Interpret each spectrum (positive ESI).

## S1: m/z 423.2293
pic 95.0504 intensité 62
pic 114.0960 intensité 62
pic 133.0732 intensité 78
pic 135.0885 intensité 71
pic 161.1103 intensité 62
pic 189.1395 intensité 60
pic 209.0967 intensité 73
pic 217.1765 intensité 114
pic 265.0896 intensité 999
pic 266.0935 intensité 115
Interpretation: No formula scored well. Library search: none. RT 5.3 min.

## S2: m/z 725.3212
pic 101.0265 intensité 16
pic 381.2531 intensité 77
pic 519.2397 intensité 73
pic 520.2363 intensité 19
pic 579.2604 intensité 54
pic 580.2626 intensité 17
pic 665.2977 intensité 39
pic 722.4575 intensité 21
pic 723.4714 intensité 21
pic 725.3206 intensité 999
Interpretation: Precursor loses C2H4O2 to 665.2977, C6H10O4 to 579.2604. No formula scored well. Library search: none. RT 4.8 min.

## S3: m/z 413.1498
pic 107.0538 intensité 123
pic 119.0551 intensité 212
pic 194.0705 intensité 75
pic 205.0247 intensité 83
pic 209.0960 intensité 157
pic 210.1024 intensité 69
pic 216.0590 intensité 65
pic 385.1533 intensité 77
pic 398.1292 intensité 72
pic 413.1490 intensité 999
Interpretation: Precursor loses CO to 385.1533. No formula scored well. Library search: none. RT 4.5 min.

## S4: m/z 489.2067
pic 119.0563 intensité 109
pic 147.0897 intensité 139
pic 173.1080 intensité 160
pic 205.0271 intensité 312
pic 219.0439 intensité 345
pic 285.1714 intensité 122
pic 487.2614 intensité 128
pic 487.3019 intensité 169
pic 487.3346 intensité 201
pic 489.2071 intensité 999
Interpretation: No formula scored well. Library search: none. RT 3.9 min.

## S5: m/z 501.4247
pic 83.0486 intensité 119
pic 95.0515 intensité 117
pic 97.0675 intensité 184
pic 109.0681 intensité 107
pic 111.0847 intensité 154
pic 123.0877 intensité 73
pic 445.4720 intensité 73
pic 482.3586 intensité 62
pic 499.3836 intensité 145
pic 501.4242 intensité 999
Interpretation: Small ions: 83.0486 C5H7O+. No formula scored well. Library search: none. RT 7.4 min.

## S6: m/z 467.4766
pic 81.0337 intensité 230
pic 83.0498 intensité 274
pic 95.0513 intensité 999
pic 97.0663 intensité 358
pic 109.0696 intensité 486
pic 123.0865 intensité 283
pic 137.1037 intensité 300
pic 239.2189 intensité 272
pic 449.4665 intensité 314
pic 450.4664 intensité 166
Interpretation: Small ions: 81.0337 C5H5O+. No formula scored well. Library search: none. RT 8.5 min.

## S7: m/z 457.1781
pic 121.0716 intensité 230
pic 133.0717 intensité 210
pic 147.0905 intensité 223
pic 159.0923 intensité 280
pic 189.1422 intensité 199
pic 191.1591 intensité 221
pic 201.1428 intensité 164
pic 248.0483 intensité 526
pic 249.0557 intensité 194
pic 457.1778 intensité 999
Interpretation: Precursor loses C12H20O10 to 133.0717. No formula scored well. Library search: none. RT 4.6 min.

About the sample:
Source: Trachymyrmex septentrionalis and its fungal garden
MS platform: impact HD
Study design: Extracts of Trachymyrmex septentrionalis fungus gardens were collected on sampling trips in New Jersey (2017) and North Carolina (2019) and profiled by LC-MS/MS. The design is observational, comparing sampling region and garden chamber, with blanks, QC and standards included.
This injection: latitude and longitude as deposited: 35.86 N, 78.76 W; extract: dichloromethane:methanol 2:1; material: fungus garden
Title: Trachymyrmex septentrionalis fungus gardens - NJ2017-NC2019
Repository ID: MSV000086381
